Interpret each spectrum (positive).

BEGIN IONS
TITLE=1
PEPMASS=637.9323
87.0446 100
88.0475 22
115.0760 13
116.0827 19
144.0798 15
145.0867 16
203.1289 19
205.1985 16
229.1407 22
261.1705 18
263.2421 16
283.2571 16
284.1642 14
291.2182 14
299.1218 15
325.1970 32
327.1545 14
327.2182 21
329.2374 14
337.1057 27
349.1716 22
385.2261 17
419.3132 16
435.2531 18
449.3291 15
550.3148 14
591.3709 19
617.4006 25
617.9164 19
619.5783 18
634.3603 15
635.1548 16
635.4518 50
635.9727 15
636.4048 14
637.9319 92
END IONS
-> By mass alone: 145.0867 C7H13O3+, 144.0798 C10H10N+, 115.0760 C6H11O2+, 87.0446 C4H7O2+. No formula scored well. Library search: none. Eluted at 8.1 min.

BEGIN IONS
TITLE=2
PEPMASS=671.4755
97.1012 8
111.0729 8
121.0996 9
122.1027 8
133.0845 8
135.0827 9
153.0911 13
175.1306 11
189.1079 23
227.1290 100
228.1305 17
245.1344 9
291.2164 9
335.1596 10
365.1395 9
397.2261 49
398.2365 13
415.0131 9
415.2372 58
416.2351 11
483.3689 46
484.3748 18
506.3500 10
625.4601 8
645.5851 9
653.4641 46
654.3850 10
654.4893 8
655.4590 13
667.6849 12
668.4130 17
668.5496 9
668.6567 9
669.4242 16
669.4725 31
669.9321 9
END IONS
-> Tentative composition C37H67O10+. A better scan would help confirm this. Some main peaks are unassigned, so the spectrum may be mixed. Eluted at 8.1 min.

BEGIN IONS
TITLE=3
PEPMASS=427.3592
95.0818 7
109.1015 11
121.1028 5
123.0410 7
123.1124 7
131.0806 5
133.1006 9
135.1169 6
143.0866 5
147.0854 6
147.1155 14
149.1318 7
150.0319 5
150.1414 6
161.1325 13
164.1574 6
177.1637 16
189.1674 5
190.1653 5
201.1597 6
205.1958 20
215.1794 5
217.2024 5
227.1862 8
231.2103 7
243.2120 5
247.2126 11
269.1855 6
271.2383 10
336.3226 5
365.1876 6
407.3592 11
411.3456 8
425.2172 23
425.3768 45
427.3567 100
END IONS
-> The ion is C29H47O2+. A better scan would help confirm this. Eluted at 8.2 min.

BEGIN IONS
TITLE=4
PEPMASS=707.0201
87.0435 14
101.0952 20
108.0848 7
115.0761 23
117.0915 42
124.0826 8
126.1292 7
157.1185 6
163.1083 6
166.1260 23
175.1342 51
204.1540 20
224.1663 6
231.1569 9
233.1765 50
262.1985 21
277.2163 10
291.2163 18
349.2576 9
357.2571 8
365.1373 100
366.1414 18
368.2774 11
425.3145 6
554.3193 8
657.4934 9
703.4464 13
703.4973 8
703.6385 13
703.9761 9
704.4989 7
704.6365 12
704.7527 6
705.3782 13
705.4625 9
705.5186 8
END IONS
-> By mass alone: 117.0915 C6H13O2+, 115.0761 C6H11O2+, 87.0435 C4H7O2+. No formula scored well. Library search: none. Eluted at 8.2 min.

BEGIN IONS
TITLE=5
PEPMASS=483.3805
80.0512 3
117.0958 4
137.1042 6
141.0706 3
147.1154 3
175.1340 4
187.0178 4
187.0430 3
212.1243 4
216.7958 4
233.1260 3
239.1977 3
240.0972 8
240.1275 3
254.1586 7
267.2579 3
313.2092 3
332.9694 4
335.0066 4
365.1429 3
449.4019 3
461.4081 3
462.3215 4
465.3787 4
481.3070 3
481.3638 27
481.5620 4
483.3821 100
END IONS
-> Tentative composition C32H51O3+. A better scan would help confirm this. Eluted at 8.2 min.

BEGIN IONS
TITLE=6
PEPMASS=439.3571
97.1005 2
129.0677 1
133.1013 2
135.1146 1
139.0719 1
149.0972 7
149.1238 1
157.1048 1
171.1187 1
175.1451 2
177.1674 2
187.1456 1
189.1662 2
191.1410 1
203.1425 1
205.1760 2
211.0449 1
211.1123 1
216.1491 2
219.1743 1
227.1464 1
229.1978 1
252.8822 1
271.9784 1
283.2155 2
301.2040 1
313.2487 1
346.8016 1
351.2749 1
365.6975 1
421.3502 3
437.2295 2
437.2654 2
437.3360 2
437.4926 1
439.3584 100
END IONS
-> Tentative composition C30H47O2+. Eluted at 8.2 min.

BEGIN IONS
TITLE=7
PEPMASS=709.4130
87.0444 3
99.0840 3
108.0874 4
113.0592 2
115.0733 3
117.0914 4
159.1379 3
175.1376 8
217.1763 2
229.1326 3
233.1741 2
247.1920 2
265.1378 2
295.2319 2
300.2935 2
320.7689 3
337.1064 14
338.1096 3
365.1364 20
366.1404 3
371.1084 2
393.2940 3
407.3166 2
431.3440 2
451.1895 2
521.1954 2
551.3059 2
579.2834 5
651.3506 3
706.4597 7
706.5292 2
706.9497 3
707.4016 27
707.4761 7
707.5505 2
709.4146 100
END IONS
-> By mass alone: 159.1379 C9H19O2+, 117.0914 C6H13O2+, 87.0444 C4H7O2+. No formula scored well. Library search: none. Eluted at 8.3 min.

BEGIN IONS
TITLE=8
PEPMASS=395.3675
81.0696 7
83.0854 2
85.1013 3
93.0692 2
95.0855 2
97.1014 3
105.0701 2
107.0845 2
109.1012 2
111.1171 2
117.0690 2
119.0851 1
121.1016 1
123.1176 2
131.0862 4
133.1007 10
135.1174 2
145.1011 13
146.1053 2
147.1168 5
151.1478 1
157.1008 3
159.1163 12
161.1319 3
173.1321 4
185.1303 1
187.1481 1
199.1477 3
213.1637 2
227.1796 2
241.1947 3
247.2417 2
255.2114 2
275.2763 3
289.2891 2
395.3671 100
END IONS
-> Tentative composition C29H47+. Class: Steroids and steroid derivatives. Eluted at 8.4 min.
Possible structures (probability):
  Ikshusterol, CCC(CCC(C)C1CCC2C3C(O)C=C4CC(O)CCC4(C)C3CCC12C)C(C)C as [M+H-2H2O]+: 19%
  Stigmast-4-ene-3,6-diol, CCC(CCC(C)C1CCC2C3CC(O)C4=CC(O)CCC4(C)C3CCC12C)C(C)C as [M+H-2H2O]+: 4%
  CCC(CCC(C)C1CCC2C3C=CC4=CC=CCC4(C)C3CCC12C)C(C)C as [M+H]+: 4%
  something else: 73%
Peaks:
  m/z 81.0696 C6H9+
  m/z 83.0854 C6H11+
  m/z 85.1013 C6H13+
  m/z 93.0692 C7H9+
  m/z 95.0855 C7H11+
  m/z 97.1014 C7H13+
  m/z 105.0701 C8H9+
  m/z 107.0845 C8H11+
  m/z 109.1012 C8H13+
  m/z 111.1171 C8H15+
  m/z 117.0690 C9H9+
  m/z 119.0851 C9H11+
  m/z 121.1016 C9H13+
  m/z 123.1176 C9H15+
  m/z 131.0862 C10H11+
  m/z 133.1007 C10H13+
  m/z 135.1174 C10H15+
  m/z 145.1011 C11H13+
  m/z 147.1168 C11H15+
  m/z 151.1478 C11H19+
  m/z 157.1008 C12H13+
  m/z 159.1163 C12H15+
  m/z 161.1319 C12H17+
  m/z 173.1321 C13H17+
  m/z 187.1481 C14H19+
  m/z 199.1477 C15H19+ loss of C14H28
  m/z 213.1637 C16H21+ loss of C13H26
  m/z 227.1796 C17H23+ loss of C12H24
  m/z 241.1947 C18H25+ loss of C11H22
  m/z 247.2417 C18H31+ loss of C11H16
  m/z 255.2114 C19H27+ loss of C10H20
  m/z 289.2891 C21H37+ loss of C8H10
  m/z 395.3671 precursor

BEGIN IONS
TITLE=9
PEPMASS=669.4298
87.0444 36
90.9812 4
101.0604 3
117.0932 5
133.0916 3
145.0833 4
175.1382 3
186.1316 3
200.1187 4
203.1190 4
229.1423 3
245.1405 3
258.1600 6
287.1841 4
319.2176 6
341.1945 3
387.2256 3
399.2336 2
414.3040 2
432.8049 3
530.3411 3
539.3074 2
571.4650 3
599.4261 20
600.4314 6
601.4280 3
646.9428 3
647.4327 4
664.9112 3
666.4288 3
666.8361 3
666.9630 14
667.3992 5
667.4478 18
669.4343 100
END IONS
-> By mass alone: 101.0604 C5H9O2+, 87.0444 C4H7O2+. No formula scored well. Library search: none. Eluted at 8.3 min.

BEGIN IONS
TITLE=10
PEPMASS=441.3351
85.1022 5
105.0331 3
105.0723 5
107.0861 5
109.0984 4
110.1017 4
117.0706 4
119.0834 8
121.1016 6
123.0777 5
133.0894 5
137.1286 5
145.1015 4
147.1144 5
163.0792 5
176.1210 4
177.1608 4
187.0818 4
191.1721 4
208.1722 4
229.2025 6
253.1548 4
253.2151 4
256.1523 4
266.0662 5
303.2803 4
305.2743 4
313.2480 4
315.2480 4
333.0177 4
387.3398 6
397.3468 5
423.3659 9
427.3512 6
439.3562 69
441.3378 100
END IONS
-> Tentative composition C29H45O3+. A better scan would help confirm this. Eluted at 8.2 min.

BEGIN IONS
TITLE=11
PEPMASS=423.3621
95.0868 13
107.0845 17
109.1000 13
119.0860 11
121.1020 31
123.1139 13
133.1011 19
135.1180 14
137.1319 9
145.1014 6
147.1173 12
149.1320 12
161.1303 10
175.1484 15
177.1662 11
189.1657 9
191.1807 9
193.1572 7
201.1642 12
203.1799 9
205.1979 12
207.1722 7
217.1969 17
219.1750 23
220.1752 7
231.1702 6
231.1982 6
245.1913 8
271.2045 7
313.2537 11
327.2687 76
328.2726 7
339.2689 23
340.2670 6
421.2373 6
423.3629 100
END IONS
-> Likely formula C30H46O ([M+H]+, ion C30H47O+). Eluted at 8.3 min.
Peaks:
  m/z 107.0845 C8H11+
  m/z 119.0860 C9H11+
  m/z 121.1020 C9H13+
  m/z 133.1011 C10H13+
  m/z 137.1319 C10H17+
  m/z 145.1014 C11H13+
  m/z 147.1173 C11H15+
  m/z 149.1320 C11H17+
  m/z 175.1484 C13H19+
  m/z 201.1642 C15H21+
  m/z 203.1799 C15H23+
  m/z 219.1750 C15H23O+
  m/z 271.2045 C19H27O+ loss of C11H20
  m/z 313.2537 C22H33O+ loss of C8H14
  m/z 327.2687 C23H35O+ loss of C7H12
  m/z 339.2689 C24H35O+ loss of C6H12
  m/z 423.3629 precursor

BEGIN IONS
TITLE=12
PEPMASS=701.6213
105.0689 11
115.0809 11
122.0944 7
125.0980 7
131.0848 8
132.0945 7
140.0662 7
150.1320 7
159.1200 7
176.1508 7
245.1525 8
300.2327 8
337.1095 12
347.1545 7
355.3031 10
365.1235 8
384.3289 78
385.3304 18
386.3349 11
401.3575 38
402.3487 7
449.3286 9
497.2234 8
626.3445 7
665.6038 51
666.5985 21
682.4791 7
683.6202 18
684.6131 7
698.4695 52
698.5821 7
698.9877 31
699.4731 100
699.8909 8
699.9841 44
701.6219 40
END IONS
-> Tentative composition C44H81N2O4+. A better scan would help confirm this. Some main peaks are unassigned, so the spectrum may be mixed. Eluted at 8.1 min.

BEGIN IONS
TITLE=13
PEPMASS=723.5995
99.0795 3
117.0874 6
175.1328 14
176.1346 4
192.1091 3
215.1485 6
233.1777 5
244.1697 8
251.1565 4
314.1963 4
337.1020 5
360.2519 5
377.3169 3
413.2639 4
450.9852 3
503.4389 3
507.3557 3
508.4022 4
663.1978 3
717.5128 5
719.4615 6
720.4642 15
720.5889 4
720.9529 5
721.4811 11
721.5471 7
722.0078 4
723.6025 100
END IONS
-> Tentative composition C44H80N2NaO4+. This ion alone may not settle the call. Eluted at 8.1 min.

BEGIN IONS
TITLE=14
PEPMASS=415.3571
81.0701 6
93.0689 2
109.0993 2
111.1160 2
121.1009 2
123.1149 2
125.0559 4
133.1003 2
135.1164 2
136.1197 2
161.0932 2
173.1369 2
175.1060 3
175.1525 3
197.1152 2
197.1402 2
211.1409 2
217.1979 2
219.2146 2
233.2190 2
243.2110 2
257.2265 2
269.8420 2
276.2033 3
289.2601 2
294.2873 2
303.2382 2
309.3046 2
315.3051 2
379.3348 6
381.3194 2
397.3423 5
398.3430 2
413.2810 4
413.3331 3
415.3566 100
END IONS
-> The ion is C28H47O2+. Eluted at 8.3 min.

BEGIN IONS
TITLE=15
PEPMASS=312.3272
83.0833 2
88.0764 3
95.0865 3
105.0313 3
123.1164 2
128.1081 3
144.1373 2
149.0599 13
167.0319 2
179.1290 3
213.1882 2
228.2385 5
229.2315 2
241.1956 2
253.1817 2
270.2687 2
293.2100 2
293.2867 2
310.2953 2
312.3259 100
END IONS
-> Tentative composition C20H42NO+. A better scan would help confirm this. Eluted at 8.3 min.

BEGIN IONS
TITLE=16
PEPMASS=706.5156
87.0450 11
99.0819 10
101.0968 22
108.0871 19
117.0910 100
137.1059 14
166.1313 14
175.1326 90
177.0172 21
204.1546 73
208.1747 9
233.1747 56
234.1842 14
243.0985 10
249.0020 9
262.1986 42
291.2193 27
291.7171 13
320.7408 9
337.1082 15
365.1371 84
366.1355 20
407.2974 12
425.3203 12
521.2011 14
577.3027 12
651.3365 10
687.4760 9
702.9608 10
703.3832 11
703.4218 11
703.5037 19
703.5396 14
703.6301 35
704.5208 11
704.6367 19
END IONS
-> By mass alone: 117.0910 C6H13O2+, 101.0968 C6H13O+. No formula scored well. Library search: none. Eluted at 8.2 min.

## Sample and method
Source: Homo sapiens
MS platform: maXis
Sample: material: feces
Data set: Danone fermentation study
